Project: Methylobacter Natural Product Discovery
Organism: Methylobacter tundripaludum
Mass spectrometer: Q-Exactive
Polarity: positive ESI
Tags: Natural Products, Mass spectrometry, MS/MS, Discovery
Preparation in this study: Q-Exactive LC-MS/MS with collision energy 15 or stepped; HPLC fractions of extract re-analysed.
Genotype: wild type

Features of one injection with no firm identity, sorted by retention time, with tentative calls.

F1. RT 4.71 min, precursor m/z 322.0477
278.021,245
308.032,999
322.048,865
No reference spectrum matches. Ranked ion formulas (unconfirmed): C14H13NO6P+ 0.10.

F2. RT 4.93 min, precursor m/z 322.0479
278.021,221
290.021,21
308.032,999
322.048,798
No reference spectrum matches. Ranked ion formulas (unconfirmed): C14H13NO6P+ 0.08.

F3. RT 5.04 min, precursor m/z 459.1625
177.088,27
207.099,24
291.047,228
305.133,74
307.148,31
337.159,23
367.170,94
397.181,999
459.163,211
Best ion formula, uncertain: C22H28NaO9+. This ion alone may not settle the call. Some main peaks are unassigned, so the spectrum may be mixed.

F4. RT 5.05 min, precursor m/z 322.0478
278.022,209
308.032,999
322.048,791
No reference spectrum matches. No formula scored well.

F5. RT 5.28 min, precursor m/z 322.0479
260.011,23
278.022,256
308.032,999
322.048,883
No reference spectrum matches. No formula scored well.

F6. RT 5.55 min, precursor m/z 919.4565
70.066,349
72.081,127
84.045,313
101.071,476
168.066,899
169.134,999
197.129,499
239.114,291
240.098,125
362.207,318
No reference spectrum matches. No formula scored well. Fragments with one fitting formula: 169.134 C9H17N2O+, 168.066 C8H10NO3+, 101.071 C4H9N2O+, 84.045 C4H6NO+, 72.081 C4H10N+, 70.066 C4H8N+. Commonly read as 84.045 (glutamate or glutamine fragment), 70.066 (proline immonium), though other structures fit.

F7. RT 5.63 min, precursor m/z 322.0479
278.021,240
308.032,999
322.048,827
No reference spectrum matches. Ranked ion formulas (unconfirmed): C14H13NO6P+ 0.08.

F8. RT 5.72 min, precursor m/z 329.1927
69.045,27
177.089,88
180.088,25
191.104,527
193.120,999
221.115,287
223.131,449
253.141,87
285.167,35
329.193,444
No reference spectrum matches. No formula scored well.
